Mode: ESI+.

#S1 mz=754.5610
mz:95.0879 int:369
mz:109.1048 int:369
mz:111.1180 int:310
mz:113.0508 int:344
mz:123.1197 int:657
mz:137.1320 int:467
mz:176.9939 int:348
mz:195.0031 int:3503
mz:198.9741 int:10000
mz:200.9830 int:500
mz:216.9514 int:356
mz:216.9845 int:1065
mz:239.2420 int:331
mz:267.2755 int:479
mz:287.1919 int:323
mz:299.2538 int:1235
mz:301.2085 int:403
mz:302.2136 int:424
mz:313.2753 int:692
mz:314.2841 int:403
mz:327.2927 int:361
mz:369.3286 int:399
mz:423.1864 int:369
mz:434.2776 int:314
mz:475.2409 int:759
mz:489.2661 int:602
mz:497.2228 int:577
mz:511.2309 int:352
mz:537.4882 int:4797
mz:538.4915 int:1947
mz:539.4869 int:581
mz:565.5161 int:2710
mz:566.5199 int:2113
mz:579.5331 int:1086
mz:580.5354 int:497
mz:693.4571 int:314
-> Best ion formula, uncertain: C39H81NO10P+. This ion alone may not settle the call. Observed at 9.7 min.

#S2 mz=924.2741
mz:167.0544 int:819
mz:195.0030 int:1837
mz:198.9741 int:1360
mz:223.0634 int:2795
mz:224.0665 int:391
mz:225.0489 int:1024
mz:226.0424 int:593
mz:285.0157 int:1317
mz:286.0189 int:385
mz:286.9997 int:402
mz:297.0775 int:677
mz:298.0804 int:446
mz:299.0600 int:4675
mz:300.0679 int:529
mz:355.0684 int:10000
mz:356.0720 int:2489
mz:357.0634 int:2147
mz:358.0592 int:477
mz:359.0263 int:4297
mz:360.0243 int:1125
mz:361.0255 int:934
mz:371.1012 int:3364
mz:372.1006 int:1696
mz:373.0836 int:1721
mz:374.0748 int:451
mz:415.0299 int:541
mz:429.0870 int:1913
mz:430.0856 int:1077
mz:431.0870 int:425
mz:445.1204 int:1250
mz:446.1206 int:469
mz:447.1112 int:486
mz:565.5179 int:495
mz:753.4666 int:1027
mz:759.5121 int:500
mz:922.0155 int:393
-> Reads as siloxane background ion. (p = 0.95). Observed at 9.9 min.

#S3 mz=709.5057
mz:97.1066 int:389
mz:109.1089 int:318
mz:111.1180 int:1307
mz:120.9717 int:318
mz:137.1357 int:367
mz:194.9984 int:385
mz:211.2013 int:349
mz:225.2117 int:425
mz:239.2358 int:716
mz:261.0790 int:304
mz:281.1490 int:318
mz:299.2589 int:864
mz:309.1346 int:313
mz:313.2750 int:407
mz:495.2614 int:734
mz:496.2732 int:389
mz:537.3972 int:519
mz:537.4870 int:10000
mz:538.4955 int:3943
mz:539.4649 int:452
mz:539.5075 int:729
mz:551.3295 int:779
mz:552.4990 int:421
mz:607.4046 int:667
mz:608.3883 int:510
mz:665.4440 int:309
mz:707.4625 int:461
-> Best ion formula, uncertain: C37H74O10P+. Observed at 9.9 min.
Assigned peaks: 111.1180: C8H15+; 239.2358: C16H31O+; 299.2589: C18H35O3+; 313.2750: C19H37O3+; 537.4870: C34H65O4+ loss of C3H9O6P; 539.5075: C34H67O4+ loss of C3H7O6P

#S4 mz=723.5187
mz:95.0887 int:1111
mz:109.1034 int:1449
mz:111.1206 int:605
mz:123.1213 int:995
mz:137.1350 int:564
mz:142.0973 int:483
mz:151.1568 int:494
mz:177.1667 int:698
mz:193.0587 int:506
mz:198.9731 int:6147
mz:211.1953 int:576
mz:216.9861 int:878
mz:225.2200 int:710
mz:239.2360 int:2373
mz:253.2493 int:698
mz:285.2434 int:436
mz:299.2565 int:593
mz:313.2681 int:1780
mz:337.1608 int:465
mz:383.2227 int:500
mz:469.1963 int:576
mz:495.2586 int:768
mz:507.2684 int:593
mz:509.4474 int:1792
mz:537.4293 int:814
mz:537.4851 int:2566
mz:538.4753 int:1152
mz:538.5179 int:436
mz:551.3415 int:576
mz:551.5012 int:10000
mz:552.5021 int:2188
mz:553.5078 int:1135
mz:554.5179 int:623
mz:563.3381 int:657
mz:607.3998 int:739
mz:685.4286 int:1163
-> Best ion formula, uncertain: C38H76O10P+. Observed at 10.0 min.
Assigned peaks: 225.2200: C15H29O+; 239.2360: C16H31O+; 285.2434: C17H33O3+; 299.2565: C18H35O3+; 537.4293: C29H62O6P+ loss of C9H14O4; 607.3998: C31H60O9P+ loss of C7H16O

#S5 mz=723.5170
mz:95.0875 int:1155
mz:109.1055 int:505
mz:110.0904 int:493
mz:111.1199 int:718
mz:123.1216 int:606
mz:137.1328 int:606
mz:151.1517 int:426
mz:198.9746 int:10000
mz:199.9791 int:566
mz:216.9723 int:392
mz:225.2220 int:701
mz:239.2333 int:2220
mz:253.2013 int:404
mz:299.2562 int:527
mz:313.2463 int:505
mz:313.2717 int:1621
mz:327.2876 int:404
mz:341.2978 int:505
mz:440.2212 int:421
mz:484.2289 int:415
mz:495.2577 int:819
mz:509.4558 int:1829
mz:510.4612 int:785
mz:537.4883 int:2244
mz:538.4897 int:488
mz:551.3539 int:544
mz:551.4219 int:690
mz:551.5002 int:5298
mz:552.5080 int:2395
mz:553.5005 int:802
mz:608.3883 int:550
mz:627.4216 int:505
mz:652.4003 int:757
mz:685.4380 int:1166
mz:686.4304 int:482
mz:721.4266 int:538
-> Best ion formula, uncertain: C38H76O10P+. Some main peaks are unassigned, so the spectrum may be mixed. Observed at 10.1 min.

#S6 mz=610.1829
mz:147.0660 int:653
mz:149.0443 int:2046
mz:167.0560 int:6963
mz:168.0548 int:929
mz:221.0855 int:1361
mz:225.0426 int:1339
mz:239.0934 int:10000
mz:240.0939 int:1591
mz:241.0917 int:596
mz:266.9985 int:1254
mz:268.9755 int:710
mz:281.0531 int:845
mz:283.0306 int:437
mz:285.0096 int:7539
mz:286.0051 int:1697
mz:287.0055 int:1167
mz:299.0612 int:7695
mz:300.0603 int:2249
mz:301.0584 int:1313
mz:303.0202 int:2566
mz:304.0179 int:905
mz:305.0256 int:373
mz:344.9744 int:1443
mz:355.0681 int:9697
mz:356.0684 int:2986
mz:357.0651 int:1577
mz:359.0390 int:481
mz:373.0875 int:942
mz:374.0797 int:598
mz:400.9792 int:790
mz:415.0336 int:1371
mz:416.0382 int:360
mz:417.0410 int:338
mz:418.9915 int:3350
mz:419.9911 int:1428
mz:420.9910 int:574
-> Reads as siloxane background ion. (p = 0.95). Observed at 10.1 min.

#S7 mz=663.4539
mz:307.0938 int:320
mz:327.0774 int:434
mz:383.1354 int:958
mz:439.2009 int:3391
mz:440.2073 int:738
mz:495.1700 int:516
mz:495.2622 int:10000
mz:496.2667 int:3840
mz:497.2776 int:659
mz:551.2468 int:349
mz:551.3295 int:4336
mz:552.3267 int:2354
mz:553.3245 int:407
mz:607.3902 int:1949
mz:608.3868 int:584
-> Ion formula C42H64O4P+; adduct and structure open. This scan alone may not settle the call. Observed at 10.3 min.

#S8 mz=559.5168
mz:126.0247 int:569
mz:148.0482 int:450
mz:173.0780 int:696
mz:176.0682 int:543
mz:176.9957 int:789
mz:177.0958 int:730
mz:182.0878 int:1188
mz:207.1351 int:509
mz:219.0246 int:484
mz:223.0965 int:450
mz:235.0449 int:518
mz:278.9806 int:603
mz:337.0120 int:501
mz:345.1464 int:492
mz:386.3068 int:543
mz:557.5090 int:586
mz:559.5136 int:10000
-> Ion formula C34H68N2NaO2+; adduct and structure open. This ion alone may not settle the call. Observed at 10.4 min.

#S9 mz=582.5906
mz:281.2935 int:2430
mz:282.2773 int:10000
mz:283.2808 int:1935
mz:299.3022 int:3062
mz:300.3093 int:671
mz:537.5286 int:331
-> Likely N-[2-(hexadecanoylamino)ethyl]octadecanamide, CCCCCCCCCCCCCCCCCC(=O)NCCNC(=O)CCCCCCCCCCCCCCC or a close isomer (C36H72N2O2, [M+NH4]+). (p = 0.71). Observed at 10.4 min.
Assigned peaks: 281.2935: C18H37N2+; 282.2773: C18H36NO+
Candidates for C36H72N2O2 [M+NH4]+, with the chance of each: 71% N-[2-(hexadecanoylamino)ethyl]octadecanamide, CCCCCCCCCCCCCCCCCC(=O)NCCNC(=O)CCCCCCCCCCCCCCC; 29% something else

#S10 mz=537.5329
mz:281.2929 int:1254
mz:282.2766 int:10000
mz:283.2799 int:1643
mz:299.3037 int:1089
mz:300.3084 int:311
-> Ion formula C34H69N2O2+; adduct and structure open. This scan alone may not settle the call. Observed at 10.5 min.

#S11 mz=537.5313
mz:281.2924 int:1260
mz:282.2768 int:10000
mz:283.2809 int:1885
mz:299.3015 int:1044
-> Ion formula C34H69N2O2+; adduct and structure open. This scan alone may not settle the call. Observed at 10.5 min.

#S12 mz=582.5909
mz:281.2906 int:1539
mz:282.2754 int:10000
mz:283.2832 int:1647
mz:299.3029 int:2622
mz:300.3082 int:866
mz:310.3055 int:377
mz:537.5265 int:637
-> Best ion formula, uncertain: C36H76N3O2+. This scan alone may not settle the call. Some main peaks are unassigned, so the spectrum may be mixed. Observed at 10.5 min.

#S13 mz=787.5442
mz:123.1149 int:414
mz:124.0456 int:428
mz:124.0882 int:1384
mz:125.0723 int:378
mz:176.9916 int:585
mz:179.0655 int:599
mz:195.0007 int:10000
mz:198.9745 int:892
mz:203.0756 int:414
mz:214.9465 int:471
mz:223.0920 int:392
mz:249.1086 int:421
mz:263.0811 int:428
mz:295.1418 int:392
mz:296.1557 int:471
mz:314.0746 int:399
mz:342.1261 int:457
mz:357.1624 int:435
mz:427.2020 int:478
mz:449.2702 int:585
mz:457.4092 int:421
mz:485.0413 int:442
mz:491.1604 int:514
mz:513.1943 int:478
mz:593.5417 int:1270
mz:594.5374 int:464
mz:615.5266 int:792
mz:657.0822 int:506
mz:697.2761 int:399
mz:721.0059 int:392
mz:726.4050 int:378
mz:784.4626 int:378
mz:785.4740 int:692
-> Best ion formula, uncertain: C41H81NaO10P+. (p = 0.57). Observed at 10.9 min.
Assigned peaks: 176.9916: C3H7NaO5P+

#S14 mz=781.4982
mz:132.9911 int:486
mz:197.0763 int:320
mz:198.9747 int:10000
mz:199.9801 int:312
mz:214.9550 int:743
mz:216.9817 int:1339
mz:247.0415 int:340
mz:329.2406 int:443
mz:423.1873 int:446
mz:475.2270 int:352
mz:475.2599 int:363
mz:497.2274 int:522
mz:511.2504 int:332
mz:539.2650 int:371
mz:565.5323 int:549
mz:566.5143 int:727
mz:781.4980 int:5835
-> Best ion formula, uncertain: C41H75NaO10P+. Some main peaks are unassigned, so the spectrum may be mixed. Observed at 11.1 min.

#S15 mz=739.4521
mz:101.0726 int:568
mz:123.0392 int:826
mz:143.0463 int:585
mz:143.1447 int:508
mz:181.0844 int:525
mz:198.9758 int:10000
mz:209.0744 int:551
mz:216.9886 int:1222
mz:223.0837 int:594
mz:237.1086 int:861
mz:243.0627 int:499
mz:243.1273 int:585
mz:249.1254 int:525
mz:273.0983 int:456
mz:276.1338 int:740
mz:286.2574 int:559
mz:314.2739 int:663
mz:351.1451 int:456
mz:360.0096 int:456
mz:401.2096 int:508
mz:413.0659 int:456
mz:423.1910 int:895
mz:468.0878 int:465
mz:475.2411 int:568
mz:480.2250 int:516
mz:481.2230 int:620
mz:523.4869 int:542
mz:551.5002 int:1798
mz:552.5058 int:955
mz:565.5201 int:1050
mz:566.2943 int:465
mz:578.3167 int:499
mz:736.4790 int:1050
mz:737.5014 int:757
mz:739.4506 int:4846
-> By mass alone: 143.1447 C9H19O+, 101.0726 C4H9N2O+. Formula: undetermined. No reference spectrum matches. Observed at 11.3 min.

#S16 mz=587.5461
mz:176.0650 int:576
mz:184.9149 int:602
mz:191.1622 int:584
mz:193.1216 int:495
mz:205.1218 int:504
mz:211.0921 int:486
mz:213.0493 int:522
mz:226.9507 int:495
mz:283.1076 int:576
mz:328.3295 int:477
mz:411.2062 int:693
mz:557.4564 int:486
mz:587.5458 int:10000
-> Ion formula C36H72N2NaO2+; adduct and structure open. This ion alone may not settle the call. Observed at 11.4 min.

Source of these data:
Mass spectrometer: maXis
Sample: run type: blank
Study: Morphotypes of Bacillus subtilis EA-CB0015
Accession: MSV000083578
